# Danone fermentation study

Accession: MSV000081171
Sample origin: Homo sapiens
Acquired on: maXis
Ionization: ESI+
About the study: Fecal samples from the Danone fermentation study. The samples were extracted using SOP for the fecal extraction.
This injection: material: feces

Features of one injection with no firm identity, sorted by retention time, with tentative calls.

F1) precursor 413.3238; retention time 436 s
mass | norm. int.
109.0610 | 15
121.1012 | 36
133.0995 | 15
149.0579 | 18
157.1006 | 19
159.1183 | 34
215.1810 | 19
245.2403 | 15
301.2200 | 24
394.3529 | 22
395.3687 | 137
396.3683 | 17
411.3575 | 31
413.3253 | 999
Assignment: Small ions: 157.1006 C12H13+, 121.1012 C9H13+. Formula: undetermined. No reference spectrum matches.

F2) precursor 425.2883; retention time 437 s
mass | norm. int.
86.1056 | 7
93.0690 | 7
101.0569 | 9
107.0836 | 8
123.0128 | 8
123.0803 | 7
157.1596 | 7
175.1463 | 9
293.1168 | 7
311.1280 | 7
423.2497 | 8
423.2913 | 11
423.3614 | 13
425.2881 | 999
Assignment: Tentative composition C22H42NaO6+. This scan alone may not settle the call.

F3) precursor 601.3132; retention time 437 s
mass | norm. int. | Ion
179.0676 | 96 | C8H12NaO3+
259.0374 | 104 | 
261.1081 | 21 | 
315.0989 | 206 | 
316.1038 | 23 | 
365.1391 | 31 | 
471.1799 | 39 | 
499.2465 | 41 | C25H40O8P+ loss of C3H11NaO2
527.2383 | 97 | C24H41NaO9P+ loss of C4H10O
528.2396 | 40 | 
545.2476 | 118 | C24H43NaO10P+ loss of C4H8
546.2512 | 24 | 
599.4289 | 67 | 
601.3114 | 999 | C28H51NaO10P+ (precursor)
Assignment: Likely formula C28H51O10P ([M+Na]+, ion C28H51NaO10P+). (p = 0.77)

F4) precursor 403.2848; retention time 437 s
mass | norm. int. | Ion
85.0928 | 41 | 
97.0671 | 47 | 
99.1232 | 40 | 
109.0651 | 39 | C7H9O+
111.0816 | 44 | 
163.0759 | 67 | C10H11O2+
163.1109 | 39 | C11H15O+
171.1385 | 402 | C10H19O2+
172.1400 | 98 | 
184.2226 | 48 | 
195.1244 | 40 | 
345.2528 | 47 | 
401.2177 | 51 | 
403.2847 | 999 | C25H39O4+ (precursor)
Assignment: Tentative composition C25H39O4+. Likely class: Steroids and steroid derivatives. (p = 0.86).
Candidates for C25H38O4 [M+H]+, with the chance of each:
Oxprenoate, CCCC1CC2=CC(=O)CCC2(C)C2CCC3(C)C(CCC3(O)CCC(=O)O)C12, p=7%
CCCOC(=O)CCC1(O)CCC2C3CCC4=CC(=O)CCC4(C)C3CCC21C, p=3%
not listed, p=90%

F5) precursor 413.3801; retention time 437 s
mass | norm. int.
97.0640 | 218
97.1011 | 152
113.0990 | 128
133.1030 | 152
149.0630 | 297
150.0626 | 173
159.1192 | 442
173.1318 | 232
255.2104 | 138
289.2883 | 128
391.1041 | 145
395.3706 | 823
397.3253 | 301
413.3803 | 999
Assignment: Ion formula C29H49O+; adduct and structure open. This scan alone may not settle the call.

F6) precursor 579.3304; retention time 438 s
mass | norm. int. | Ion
145.0052 | 138 | C5H6O3P+
152.9959 | 141 | 
162.9800 | 136 | C4H4O5P+
180.9896 | 506 | C4H6O6P+
188.9964 | 180 | 
207.0062 | 133 | C6H8O6P+
216.9907 | 218 | C7H6O6P+
235.0010 | 559 | C7H8O7P+
244.9848 | 222 | C8H6O7P+
262.9957 | 999 | C8H8O8P+
449.1932 | 455 | C20H34O9P+ loss of C8H18O
505.2590 | 360 | C24H42O9P+ loss of C4H10O
523.2682 | 220 | C24H44O10P+ loss of C4H8
579.3301 | 614 | C28H52O10P+ (precursor)
Assignment: Tentative composition C28H52O10P+. (p = 0.67)

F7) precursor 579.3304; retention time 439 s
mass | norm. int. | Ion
152.9953 | 167 | C3H6O5P+
162.9801 | 144 | C4H4O5P+
180.9901 | 527 | C4H6O6P+
188.9953 | 161 | C6H6O5P+
216.9902 | 211 | C7H6O6P+
235.0002 | 577 | C7H8O7P+
237.0531 | 121 | C8H14O6P+
244.9853 | 227 | C8H6O7P+
262.9955 | 999 | C8H8O8P+
319.0567 | 133 | 
449.1949 | 479 | C20H34O9P+ loss of C8H18O
505.2566 | 367 | C24H42O9P+ loss of C4H10O
523.2651 | 177 | C24H44O10P+ loss of C4H8
579.3306 | 672 | C28H52O10P+ (precursor)
Assignment: Tentative composition C28H52O10P+. (p = 0.67)

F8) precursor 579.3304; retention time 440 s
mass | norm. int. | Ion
152.9947 | 146 | C3H6O5P+
162.9782 | 109 | C4H4O5P+
180.9896 | 569 | C4H6O6P+
188.9953 | 143 | C6H6O5P+
216.9899 | 230 | C7H6O6P+
219.0057 | 124 | C7H8O6P+
235.0001 | 553 | C7H8O7P+
244.9855 | 241 | C8H6O7P+
262.9955 | 999 | C8H8O8P+
319.0581 | 162 | 
449.1949 | 409 | C20H34O9P+ loss of C8H18O
505.2568 | 318 | C24H42O9P+ loss of C4H10O
523.2650 | 149 | C24H44O10P+ loss of C4H8
579.3298 | 513 | C28H52O10P+ (precursor)
Assignment: Tentative composition C28H52O10P+. (p = 0.67)
